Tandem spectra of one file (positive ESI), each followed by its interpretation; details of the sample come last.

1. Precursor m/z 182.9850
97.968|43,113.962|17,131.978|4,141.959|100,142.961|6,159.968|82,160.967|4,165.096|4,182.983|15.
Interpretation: Likely inorganic or metal-containing ion. (p = 0.80). Observed at 5.5 min.

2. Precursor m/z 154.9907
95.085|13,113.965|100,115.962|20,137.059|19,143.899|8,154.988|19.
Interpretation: Candidate ion formulas, none certain: C5H3N2O2S+ 0.11. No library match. Observed at 5.5 min.

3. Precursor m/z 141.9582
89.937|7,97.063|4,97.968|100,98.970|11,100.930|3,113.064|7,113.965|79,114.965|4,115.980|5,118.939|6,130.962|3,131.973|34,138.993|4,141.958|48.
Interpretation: Likely inorganic or metal-containing ion. (p = 0.80). Observed at 5.5 min.

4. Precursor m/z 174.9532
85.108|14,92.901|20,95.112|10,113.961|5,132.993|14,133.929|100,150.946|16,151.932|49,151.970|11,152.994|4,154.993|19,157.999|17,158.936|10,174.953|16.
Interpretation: Likely inorganic or metal-containing ion. This scan alone may not settle the call. (p = 0.78). Observed at 5.4 min.

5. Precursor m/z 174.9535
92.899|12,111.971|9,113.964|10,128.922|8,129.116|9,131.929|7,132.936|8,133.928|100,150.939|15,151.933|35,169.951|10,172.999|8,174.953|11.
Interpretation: Likely inorganic or metal-containing ion. (p = 0.80). Observed at 5.5 min.

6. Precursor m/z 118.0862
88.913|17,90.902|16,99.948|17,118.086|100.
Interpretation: Ion formula probably C5H12NO2+. Observed at 5.5 min.

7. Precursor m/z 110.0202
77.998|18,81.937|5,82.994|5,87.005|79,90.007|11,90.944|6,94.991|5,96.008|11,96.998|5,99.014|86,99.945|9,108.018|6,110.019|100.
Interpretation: Formula: undetermined. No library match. Observed at 5.5 min.

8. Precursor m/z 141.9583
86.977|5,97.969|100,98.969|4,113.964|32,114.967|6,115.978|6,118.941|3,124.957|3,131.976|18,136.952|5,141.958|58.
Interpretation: Likely inorganic or metal-containing ion. (p = 0.80). Observed at 5.5 min.

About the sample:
Organism: Homo sapiens
MS platform: maXis
Study design: Saliva from children with severe dental caries and caries-free children was profiled by untargeted LC-MS/MS to check whether small-molecule profiles differ with oral health status. The results were compared with biosynthetic gene clusters predicted from oral metagenomes.
Method: C18 reverse phase, ESI positive, maXis
Dentition stage: Mixed
Material: saliva
Extract: methanol-water (4:1)
Clinical group: severe dental caries
Study: Children Saliva
MassIVE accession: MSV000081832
